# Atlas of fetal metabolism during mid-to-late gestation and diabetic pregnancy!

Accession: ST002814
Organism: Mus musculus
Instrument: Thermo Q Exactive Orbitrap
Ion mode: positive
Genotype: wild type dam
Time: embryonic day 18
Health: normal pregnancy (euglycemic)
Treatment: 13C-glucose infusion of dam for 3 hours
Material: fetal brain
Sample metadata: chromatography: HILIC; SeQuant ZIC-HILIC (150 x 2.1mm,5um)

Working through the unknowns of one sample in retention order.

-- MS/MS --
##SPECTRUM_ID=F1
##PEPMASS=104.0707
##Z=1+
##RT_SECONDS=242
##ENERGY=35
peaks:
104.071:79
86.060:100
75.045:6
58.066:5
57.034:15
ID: Tentatively 3-aminoisobutanoic acid, CC(CN)C(=O)O or a related isomer (C4H9NO2, [M+H]+).
Fragment ions: 57.034 C3H5O+ loss of CH5NO; 58.066 C3H8N+ loss of CH2O2; 75.045 C3H7O2+ loss of CH3N; 86.060 C4H8NO+ loss of H2O; 104.071 C4H10NO2+ precursor
Candidates for C4H9NO2 [M+H]+, with the chance of each: 3-aminoisobutanoic acid, CC(CN)C(=O)O (0.40); other (0.60)

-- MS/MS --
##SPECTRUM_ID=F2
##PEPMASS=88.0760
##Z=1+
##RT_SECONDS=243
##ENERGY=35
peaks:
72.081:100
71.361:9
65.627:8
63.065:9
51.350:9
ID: Ion formula C4H10NO+; adduct and structure open. A better scan would help confirm this.

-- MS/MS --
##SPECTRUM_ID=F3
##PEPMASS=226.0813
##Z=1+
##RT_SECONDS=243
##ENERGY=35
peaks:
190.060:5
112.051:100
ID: [M+H]+ of C9H11N3O4; best candidate, uncertain: Ancitabine, N=c1ccn2c(n1)OC1C(O)C(CO)OC12.
Fragment ions: 112.051 C4H6N3O+; 190.060 C9H8N3O2+ loss of 2 H2O
Candidates for C9H11N3O4 [M+H]+, with the chance of each: Ancitabine, N=c1ccn2c(n1)OC1C(O)C(CO)OC12 (0.60); 3'-deoxy-3',4'-didehydro-cytidine, Nc1ccn(C2OC(CO)=CC2O)c(=O)n1 (0.08); N=c1ccn2c(n1)OCC1C(O)C(O)OC12 (0.08); N=c1ccn2c(n1)OC1C(CO)C(O)OC12 (0.07); other (0.17)

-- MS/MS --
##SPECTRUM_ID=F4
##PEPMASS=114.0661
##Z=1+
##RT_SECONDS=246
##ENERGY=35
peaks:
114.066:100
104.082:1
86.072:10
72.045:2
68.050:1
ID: Likely Creatinine, CN1CC(=O)NC1=N (C4H7N3O, [M+H]+).
Fragment ions: 72.045 C3H6NO+ loss of CH2N2; 86.072 C3H8N3+ loss of CO; 114.066 C4H8N3O+ precursor
Candidates, with the chance of each: Creatinine, CN1CC(=O)NC1=N as [M+H]+ (0.71); Creatine, CN(CC(=O)O)C(=N)N as [M+H-H2O]+ (0.05); other (0.24)

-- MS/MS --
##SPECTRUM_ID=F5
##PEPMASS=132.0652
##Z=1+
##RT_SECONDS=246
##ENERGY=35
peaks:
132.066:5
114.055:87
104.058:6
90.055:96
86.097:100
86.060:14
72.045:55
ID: Ion C5H10NO3+, likely [M+H]+ of C5H9NO3; structure open. Class: Carboxylic acids and derivatives.
Fragment ions: 72.045 C3H6NO+ loss of C2H4O2; 86.060 C4H8NO+ loss of CH2O2; 90.055 C3H8NO2+ loss of C2H2O; 114.055 C5H8NO2+ loss of H2O; 132.066 C5H10NO3+ precursor
Candidates for C5H9NO3 [M+H]+, with the chance of each: N-Acetyl-beta-alanine, CC(=O)NCCC(=O)O (0.25); N-acetylalanine, CC(=O)NC(C)C(=O)O (0.24); N-acetyl-2-hydroxypropanamide, CC(=O)NC(=O)C(C)O (0.04); other (0.47)

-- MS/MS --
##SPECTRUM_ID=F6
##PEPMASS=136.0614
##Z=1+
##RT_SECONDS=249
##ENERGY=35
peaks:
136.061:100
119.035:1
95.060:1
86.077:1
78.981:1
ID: Ion formula C5H6N5+; adduct and structure open.

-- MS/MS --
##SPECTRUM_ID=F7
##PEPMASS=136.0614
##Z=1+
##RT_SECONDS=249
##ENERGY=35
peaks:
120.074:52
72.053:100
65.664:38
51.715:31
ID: Ion formula probably C5H6N5+. A better scan would help confirm this. Some main peaks are unassigned, so the spectrum may be mixed.

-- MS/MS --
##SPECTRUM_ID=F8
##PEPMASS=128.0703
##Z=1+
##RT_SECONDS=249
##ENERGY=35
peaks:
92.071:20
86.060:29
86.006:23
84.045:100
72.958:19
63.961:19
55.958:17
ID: Ion formula probably C6H10NO2+.
Fragment ions: 84.045 C4H6NO+ loss of C2H4O; 86.060 C4H8NO+ loss of C2H2O

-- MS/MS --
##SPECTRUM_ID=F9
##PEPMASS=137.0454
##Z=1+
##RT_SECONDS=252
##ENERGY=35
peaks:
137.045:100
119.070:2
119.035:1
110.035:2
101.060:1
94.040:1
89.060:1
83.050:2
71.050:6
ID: Ion formula C5H5N4O+; adduct and structure open.

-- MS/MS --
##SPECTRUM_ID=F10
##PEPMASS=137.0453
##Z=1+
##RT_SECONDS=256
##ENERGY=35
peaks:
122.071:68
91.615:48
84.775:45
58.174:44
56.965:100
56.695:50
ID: Ion formula probably C5H5N4O+. A better scan would help confirm this. Some main peaks are unassigned, so the spectrum may be mixed.

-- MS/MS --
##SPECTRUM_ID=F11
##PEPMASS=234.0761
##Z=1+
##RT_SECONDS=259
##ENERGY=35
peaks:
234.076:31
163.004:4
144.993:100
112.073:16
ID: [M+Na]+ of C7H17NO4S; best candidate, uncertain: C[N+](C)(CCO)CCCS(=O)(=O)[O-]. Class: Organic sulfonic acids and derivatives.
Fragment ions: 112.073 C4H11NNaO+; 144.993 C3H6NaO3S+ loss of C4H11NO; 163.004 C3H8NaO4S+ loss of C4H9N; 234.076 C7H17NNaO4S+ precursor
Candidates for C7H17NO4S [M+Na]+, with the chance of each: C[N+](C)(CCO)CCCS(=O)(=O)[O-] (0.58); other (0.42)

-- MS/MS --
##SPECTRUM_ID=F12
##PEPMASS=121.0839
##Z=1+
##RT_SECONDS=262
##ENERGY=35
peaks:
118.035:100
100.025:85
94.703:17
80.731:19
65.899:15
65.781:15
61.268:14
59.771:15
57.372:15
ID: Ion formula probably C8H10N+. The selected precursor is its M+1 isotope peak.

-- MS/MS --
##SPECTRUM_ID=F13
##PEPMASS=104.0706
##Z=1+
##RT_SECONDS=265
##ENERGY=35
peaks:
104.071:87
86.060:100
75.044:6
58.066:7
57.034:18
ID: Tentatively 3-aminoisobutanoic acid, CC(CN)C(=O)O or a related isomer (C4H9NO2, [M+H]+).
Fragment ions: 57.034 C3H5O+ loss of CH5NO; 58.066 C3H8N+ loss of CH2O2; 75.044 C3H7O2+ loss of CH3N; 86.060 C4H8NO+ loss of H2O; 104.071 C4H10NO2+ precursor
Candidates for C4H9NO2 [M+H]+, with the chance of each: 3-aminoisobutanoic acid, CC(CN)C(=O)O (0.40); other (0.60)

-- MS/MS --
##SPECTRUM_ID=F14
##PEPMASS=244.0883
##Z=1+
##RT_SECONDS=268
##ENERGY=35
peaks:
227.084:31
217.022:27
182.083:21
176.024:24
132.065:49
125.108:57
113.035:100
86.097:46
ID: By mass alone: 132.065 C5H10NO3+, 125.108 C7H13N2+.

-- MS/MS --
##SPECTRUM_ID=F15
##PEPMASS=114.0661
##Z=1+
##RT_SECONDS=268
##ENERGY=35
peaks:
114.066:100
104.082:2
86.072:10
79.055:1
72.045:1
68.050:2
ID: Ion C4H8N3O+, likely [M+H]+ of C4H7N3O; structure open.
Fragment ions: 72.045 C3H6NO+ loss of CH2N2; 86.072 C3H8N3+ loss of CO; 114.066 C4H8N3O+ precursor
Candidates for C4H7N3O [M+H]+, with the chance of each: Creatinine, Cn1cc(O)nc1N (0.24); other (0.76)

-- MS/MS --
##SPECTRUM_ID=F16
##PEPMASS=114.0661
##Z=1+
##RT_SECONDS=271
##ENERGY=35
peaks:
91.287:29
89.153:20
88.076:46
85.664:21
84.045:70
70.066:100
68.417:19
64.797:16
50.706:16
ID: Ion formula probably C4H8N3O+. A better scan would help confirm this.

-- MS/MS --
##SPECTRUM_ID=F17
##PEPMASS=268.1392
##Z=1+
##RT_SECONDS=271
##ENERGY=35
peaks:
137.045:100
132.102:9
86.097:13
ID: Ion C11H18N5O3+, likely [M+H]+ of C11H17N5O3; structure open. Class: Carboxylic acids and derivatives.
Fragment ions: 86.097 C5H12N+; 132.102 C6H14NO2+; 137.045 C5H5N4O+

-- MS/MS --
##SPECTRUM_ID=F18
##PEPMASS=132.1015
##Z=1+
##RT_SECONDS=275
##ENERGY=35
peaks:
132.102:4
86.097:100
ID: Ion C6H14NO2+, likely [M+H]+ of C6H13NO2; structure open. Class: Carboxylic acids and derivatives.
Fragment ions: 86.097 C5H12N+ loss of CH2O2; 132.102 C6H14NO2+ precursor
Candidates for C6H13NO2 [M+H]+, with the chance of each: Leucine, CC(C)CC(N)C(=O)O (0.32); Norleucine, CCCCC(N)C(=O)O (0.16); Isoleucine, CCC(C)C(N)C(=O)O (0.04); other (0.48)

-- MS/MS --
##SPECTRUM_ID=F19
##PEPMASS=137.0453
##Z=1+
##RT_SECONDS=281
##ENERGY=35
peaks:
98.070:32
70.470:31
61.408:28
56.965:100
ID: Ion formula probably C5H5N4O+. A better scan would help confirm this. Some main peaks are unassigned, so the spectrum may be mixed.
